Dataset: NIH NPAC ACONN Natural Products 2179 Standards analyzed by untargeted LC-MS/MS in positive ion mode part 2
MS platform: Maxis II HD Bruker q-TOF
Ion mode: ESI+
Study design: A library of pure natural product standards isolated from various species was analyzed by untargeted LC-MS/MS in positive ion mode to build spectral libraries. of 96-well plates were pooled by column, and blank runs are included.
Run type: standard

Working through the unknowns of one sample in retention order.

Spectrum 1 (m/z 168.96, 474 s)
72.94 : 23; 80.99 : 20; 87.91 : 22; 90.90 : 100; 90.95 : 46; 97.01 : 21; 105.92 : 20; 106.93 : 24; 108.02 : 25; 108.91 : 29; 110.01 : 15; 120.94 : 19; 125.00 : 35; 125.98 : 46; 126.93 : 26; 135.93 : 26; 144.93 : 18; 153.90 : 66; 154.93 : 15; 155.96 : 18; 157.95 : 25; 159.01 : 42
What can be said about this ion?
Reads as inorganic or metal-containing ion. This scan alone may not settle the call.

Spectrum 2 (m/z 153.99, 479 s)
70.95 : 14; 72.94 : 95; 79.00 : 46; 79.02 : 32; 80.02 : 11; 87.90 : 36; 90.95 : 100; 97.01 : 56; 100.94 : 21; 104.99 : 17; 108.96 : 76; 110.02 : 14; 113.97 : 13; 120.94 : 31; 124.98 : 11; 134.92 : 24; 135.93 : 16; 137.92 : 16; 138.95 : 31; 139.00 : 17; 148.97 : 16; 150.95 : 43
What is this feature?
Reads as inorganic or metal-containing ion.

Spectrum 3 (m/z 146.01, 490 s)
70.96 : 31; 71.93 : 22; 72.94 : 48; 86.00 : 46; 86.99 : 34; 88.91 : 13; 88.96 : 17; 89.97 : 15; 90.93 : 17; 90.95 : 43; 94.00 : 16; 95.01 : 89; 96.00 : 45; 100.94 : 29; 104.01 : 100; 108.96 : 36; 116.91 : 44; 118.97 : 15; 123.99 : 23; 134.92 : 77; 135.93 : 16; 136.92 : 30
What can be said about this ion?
Reads as inorganic or metal-containing ion. This scan alone may not settle the call.

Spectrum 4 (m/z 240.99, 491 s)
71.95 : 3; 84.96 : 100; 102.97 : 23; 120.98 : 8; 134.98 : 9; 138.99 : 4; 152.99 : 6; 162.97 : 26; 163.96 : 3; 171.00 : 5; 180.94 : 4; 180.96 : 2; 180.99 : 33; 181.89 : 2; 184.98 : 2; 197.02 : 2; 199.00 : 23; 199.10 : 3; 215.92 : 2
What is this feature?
Reads as inorganic or metal-containing ion.

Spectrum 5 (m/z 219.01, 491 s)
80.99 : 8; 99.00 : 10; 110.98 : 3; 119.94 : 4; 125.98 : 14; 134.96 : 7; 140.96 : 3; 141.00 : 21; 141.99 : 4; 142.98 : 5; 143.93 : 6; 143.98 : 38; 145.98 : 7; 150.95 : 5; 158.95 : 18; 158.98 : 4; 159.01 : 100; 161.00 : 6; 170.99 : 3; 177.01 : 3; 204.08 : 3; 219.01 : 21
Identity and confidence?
Reads as inorganic or metal-containing ion. This scan alone may not settle the call.

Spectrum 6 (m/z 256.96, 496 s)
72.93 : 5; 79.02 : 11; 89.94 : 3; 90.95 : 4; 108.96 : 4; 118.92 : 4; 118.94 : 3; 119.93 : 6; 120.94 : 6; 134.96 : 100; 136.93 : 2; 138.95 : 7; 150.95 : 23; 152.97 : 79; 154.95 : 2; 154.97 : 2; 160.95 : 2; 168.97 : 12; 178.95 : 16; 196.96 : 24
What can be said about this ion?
Reads as inorganic or metal-containing ion.

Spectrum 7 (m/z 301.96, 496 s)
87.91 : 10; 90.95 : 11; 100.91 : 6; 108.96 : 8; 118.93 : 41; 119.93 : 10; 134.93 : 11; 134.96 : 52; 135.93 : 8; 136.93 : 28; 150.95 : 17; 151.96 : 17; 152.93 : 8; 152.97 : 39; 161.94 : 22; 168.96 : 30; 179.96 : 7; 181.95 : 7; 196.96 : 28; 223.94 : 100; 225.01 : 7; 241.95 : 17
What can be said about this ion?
Reads as inorganic or metal-containing ion.

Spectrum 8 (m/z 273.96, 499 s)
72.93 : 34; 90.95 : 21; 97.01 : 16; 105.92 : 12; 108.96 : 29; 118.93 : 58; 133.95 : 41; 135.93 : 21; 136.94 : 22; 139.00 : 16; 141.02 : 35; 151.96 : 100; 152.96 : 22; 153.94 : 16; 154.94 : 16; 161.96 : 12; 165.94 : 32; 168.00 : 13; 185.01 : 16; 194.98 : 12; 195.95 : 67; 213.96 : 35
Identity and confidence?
Reads as inorganic or metal-containing ion.

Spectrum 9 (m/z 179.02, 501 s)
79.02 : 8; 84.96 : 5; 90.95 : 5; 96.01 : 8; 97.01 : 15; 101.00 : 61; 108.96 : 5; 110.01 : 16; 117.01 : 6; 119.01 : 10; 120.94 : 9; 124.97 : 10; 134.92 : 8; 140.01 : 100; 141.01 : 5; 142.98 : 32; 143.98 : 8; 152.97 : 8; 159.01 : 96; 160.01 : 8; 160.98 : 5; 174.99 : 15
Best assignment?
The ion is C4H12NaO2S2+. This ion alone may not settle the call.
